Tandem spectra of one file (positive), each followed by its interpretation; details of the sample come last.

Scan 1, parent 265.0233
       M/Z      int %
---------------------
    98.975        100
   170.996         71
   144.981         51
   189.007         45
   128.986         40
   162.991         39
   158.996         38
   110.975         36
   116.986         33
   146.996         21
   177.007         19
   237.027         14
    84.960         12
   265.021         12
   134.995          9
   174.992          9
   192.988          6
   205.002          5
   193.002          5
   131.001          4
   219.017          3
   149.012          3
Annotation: Probably not a sample metabolite as such: calcium adduct ion, CaC7H13O8+. tR 0.4 min.

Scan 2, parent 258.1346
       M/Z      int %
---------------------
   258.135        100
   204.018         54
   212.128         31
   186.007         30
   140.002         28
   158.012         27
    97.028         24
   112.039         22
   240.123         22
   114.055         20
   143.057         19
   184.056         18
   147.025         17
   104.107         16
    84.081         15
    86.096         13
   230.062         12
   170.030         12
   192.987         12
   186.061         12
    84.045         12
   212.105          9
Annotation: Low-mass fragments fit 114.055 C5H8NO2+, 112.039 C5H6NO2+, 97.028 C5H5O2+. tR 0.5 min.

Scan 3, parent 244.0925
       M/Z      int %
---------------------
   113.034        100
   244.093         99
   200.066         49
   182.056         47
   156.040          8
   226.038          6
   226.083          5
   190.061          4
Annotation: Tentative composition C9H14N3O5+. A better scan would help confirm this. tR 0.5 min.

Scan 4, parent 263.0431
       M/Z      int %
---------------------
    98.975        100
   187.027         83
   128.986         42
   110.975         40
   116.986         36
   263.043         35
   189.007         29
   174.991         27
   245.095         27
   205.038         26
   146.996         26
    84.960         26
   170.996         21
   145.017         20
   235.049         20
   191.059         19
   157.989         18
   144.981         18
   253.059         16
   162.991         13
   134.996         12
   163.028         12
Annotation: Probably not a sample metabolite as such: calcium adduct ion, CaC8H15O7+. tR 0.4 min.

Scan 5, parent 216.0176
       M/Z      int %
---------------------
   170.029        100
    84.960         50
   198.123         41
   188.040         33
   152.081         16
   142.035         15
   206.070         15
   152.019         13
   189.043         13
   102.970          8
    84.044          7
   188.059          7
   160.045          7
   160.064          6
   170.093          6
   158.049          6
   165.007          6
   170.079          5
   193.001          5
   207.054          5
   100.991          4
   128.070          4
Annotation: Probably not a sample metabolite as such: calcium adduct ion, CaC6H10NO5+. A better scan would help confirm this. tR 0.4 min.

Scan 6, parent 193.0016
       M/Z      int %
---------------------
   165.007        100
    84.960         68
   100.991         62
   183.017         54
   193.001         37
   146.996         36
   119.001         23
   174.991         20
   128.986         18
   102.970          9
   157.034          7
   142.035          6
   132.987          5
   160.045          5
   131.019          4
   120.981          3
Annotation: Probably not a sample metabolite as such: calcium adduct ion, CaC4H9O6+. tR 0.4 min.

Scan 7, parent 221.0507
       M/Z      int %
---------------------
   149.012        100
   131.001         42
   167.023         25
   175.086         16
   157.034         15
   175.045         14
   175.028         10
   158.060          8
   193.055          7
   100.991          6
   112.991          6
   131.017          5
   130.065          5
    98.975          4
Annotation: Probably not a sample metabolite as such: calcium adduct ion, CaC5H15N3O2S+. tR 0.4 min.

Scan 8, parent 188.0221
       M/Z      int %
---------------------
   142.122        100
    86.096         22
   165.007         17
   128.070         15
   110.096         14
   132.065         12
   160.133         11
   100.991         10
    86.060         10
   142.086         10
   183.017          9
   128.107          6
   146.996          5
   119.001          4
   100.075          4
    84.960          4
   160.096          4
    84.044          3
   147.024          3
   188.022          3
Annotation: Probably not a sample metabolite as such: calcium adduct ion, CaC5H10NO4+. A better scan would help confirm this. tR 0.5 min.

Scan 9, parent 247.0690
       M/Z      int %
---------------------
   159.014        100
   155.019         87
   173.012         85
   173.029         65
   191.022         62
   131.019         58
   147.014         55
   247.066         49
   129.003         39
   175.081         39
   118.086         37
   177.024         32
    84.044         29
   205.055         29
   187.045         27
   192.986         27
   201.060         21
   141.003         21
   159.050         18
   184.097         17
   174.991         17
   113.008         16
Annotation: Low-mass fragments fit 84.044 C4H6NO+. Often a marker: 84.044 (glutamate or glutamine fragment); isomers are possible. tR 0.4 min.

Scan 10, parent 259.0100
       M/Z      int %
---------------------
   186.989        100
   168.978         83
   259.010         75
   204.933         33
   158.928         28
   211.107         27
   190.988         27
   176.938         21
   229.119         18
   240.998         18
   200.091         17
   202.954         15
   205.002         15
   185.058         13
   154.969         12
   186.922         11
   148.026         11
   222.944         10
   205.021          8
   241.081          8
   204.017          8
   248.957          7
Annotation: Not annotated. tR 0.4 min.

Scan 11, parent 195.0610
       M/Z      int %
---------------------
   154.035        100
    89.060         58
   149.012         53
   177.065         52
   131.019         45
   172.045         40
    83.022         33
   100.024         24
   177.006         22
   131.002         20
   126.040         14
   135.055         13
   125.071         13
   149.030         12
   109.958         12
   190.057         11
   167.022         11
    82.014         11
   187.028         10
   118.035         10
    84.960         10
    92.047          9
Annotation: Low-mass fragments fit 125.071 C6H9N2O+, 89.060 C4H9O2+. Often a marker: 89.060 (polyethylene glycol unit); isomers are possible. tR 0.5 min.

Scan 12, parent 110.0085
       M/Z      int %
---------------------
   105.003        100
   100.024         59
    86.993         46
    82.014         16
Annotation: Probably not a sample metabolite as such: magnesium adduct ion, MgC3H4NO2+. tR 0.5 min.

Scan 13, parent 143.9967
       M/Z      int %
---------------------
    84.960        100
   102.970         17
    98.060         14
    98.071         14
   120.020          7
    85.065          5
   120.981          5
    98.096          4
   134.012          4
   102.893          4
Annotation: Reads as inorganic or metal-containing ion. tR 0.4 min.

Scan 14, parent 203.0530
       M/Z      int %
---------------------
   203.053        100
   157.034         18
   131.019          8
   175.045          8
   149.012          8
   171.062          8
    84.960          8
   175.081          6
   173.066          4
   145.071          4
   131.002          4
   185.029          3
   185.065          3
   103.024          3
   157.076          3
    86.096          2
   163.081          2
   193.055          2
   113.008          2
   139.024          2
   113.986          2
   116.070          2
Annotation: Low-mass fragments fit 157.076 C10H9N2+. tR 0.4 min.

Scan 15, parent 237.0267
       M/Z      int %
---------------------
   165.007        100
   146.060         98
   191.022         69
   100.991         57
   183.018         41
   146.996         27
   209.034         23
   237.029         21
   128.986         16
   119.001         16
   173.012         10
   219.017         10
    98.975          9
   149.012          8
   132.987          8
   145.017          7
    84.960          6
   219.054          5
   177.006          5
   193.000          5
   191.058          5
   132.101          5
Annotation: Probably not a sample metabolite as such: calcium adduct ion, CaC6H13O7+. tR 0.4 min.

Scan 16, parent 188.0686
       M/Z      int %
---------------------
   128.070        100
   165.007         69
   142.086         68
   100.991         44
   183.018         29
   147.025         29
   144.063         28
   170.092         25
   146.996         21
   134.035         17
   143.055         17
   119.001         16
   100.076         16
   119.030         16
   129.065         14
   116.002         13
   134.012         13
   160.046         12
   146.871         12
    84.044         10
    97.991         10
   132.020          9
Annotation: Low-mass fragments fit 100.076 C5H10NO+, 84.044 C4H6NO+. tR 0.3 min.

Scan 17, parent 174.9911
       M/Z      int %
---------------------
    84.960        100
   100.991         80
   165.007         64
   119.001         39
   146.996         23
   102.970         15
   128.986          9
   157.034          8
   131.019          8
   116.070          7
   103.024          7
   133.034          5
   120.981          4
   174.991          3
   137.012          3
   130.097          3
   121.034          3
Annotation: Probably not a sample metabolite as such: calcium adduct ion, CaC4H7O5+. tR 0.4 min.

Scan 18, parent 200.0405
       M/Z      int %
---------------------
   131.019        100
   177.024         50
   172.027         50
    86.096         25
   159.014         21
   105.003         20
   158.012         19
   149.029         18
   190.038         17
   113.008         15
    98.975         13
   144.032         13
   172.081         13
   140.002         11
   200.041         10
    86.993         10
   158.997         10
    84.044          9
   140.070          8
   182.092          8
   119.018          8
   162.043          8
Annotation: Not annotated. tR 0.4 min.

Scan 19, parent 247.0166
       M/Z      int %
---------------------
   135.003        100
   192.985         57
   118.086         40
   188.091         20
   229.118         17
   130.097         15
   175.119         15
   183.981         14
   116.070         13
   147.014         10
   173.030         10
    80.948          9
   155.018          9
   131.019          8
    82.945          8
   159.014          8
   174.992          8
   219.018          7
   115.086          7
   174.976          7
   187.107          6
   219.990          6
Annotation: Mass differences fit 3 H2O to 192.985. tR 0.3 min.

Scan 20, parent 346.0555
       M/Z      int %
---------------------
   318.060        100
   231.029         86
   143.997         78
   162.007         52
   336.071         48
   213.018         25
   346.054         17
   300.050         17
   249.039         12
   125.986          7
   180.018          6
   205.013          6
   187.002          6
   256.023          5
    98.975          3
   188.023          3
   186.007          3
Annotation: Mass differences fit CO to 318.060, CH2O2 to 300.050. Tentative composition C16H12NO8+. tR 0.5 min.

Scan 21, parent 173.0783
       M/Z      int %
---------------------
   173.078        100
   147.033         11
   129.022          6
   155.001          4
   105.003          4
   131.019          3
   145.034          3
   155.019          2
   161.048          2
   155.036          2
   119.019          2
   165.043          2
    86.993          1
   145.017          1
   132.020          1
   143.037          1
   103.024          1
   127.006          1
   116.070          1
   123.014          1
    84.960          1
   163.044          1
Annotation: Ion formula C6H14NaO4+; adduct and structure open. Another ion of the same compound would help confirm this. tR 0.4 min.

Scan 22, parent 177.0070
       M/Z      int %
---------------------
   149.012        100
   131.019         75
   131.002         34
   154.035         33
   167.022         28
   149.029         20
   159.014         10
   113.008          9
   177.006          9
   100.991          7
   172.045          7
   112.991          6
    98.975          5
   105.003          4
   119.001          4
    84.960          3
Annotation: Reads as metal adduct ion. A better scan would help confirm this. tR 0.5 min.

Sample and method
Organism listed for the study: Homo sapiens
Acquired on: Q Exactive
Setting: house
Material: surface swab
Extract: ethanol
Dataset: Homechem LCMS data
Tags: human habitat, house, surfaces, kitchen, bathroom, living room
